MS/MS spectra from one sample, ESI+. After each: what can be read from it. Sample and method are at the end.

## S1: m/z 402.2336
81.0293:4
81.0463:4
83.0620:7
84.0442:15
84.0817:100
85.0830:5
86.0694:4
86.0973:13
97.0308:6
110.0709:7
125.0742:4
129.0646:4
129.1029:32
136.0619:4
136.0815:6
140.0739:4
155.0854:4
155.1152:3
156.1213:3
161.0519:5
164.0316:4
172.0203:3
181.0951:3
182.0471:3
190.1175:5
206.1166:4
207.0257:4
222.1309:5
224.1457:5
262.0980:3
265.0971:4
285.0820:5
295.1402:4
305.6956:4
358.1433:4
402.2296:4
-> Small ions: 86.0973 C5H12N+, 84.0817 C5H10N+. Retention 2.2 min.

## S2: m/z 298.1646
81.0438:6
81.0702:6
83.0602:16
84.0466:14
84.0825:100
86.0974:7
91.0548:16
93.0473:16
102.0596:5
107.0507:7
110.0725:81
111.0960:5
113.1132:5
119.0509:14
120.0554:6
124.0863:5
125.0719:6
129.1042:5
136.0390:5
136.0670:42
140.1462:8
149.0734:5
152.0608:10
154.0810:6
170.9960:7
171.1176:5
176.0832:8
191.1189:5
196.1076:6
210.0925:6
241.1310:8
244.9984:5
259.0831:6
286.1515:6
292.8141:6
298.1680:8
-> Small ions: 171.1176 C13H15+, 91.0548 C7H7+, 86.0974 C5H12N+, 81.0702 C6H9+. Retention 2.2 min.

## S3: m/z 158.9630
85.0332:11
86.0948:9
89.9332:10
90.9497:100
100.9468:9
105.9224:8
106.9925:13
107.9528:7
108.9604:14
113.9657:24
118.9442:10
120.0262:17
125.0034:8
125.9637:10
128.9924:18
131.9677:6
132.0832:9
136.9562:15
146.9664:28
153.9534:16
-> Reads as inorganic or metal-containing ion. This scan alone may not settle the call. Retention 1.3 min.

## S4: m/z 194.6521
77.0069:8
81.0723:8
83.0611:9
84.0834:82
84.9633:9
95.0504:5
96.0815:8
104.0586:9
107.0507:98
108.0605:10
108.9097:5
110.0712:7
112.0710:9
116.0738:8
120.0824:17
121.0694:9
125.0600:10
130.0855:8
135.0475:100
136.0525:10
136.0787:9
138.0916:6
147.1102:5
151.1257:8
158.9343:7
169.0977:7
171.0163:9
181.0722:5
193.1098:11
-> No annotation. Retention 2.2 min.

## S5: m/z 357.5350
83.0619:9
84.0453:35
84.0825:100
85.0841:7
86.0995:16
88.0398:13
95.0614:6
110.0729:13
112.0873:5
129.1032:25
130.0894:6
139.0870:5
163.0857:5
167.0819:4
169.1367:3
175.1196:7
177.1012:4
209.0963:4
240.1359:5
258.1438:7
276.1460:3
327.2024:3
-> Small ions: 95.0614 C5H7N2+, 88.0398 C3H6NO2+, 84.0453 C4H6NO+, 83.0619 C4H7N2+. Retention 2.2 min.

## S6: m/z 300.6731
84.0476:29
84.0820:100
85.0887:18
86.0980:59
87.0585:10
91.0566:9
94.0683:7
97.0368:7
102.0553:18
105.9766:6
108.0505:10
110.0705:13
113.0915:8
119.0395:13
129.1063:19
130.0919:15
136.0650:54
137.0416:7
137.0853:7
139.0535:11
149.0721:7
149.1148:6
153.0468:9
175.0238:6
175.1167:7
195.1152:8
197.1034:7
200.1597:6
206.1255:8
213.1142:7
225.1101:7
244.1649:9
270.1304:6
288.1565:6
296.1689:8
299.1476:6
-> Small ions: 86.0980 C5H12N+, 84.0820 C5H10N+. Retention 2.2 min.

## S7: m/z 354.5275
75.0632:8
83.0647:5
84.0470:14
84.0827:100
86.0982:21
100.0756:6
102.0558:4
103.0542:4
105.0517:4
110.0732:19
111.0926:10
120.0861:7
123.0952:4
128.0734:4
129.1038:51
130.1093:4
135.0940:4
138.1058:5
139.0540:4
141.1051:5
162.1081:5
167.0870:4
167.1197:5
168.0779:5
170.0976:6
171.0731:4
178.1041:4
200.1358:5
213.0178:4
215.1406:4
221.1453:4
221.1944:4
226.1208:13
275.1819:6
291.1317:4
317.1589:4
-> Small ions: 129.1038 C6H13N2O+, 111.0926 C6H11N2+. Retention 2.2 min.

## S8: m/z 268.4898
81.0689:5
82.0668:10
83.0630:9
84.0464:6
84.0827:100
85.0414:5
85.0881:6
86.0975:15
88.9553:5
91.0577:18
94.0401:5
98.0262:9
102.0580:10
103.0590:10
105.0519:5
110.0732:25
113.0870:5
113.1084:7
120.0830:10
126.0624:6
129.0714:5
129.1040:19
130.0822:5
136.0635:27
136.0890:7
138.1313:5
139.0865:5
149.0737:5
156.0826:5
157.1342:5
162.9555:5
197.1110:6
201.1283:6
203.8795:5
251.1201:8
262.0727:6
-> Unknown. Retention 2.2 min.

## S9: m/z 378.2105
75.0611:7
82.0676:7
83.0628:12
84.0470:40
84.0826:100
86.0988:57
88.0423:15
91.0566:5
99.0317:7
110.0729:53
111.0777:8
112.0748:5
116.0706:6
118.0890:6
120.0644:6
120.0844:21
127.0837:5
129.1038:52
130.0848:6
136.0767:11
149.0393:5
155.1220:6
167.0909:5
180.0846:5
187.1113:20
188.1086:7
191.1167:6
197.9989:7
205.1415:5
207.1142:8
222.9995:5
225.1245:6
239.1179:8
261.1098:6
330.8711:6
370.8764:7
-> Ion formula probably C17H32NO8+. This spectrum alone may not be enough to confirm it. Some main peaks are unassigned, so the spectrum may be mixed. Retention 2.2 min.

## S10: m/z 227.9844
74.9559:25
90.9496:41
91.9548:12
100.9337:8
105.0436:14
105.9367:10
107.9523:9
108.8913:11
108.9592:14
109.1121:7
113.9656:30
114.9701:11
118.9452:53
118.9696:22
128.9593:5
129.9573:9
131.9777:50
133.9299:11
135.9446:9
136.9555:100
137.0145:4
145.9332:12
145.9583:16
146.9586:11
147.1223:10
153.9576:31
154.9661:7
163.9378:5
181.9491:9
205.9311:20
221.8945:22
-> Reads as inorganic or metal-containing ion. Retention 0.2 min.

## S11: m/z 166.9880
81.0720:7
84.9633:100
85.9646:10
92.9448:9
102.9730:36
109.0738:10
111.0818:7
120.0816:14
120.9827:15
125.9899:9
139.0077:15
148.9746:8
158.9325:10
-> Reads as inorganic or metal-containing ion. Retention 1.7 min.

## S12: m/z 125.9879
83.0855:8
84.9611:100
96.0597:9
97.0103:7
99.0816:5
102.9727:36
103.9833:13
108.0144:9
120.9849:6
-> Reads as inorganic or metal-containing ion. Retention 1.3 min.

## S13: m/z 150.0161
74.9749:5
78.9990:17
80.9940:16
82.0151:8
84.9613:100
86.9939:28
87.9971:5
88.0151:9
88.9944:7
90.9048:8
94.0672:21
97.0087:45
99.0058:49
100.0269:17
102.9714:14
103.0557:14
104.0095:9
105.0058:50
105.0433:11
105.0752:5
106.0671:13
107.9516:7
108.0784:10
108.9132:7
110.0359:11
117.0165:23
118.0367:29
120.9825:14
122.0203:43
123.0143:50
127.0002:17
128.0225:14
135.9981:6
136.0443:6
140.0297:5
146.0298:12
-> Reads as inorganic or metal-containing ion. This scan alone may not settle the call. Retention 0.8 min.

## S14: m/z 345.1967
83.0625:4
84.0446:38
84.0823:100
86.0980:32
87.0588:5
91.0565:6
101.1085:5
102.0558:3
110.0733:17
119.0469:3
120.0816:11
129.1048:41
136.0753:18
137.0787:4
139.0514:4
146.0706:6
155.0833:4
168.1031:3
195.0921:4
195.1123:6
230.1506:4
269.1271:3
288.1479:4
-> Small ions: 120.0816 C8H10N+, 101.1085 C5H13N2+, 86.0980 C5H12N+, 84.0823 C5H10N+, 84.0446 C4H6NO+. Retention 2.2 min.

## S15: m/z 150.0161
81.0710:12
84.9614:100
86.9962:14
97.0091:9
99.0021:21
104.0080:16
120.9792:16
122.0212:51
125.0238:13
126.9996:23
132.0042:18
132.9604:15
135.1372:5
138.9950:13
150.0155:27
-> Neutral losses: CO to 122.0212. Retention 2.1 min.

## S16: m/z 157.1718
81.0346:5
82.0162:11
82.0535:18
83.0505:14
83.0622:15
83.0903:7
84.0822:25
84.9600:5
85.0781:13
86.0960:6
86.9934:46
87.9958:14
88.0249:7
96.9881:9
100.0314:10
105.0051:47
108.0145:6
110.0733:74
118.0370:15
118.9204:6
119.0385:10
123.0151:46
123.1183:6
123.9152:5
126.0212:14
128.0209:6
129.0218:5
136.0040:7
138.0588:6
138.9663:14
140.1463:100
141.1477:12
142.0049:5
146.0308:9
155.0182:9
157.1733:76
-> Neutral losses: NH3 to 140.1463. Small ions: 84.0822 C5H10N+. Retention 0.3 min.

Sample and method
Source: Mus musculus
Mass spectrometer: maXis
Study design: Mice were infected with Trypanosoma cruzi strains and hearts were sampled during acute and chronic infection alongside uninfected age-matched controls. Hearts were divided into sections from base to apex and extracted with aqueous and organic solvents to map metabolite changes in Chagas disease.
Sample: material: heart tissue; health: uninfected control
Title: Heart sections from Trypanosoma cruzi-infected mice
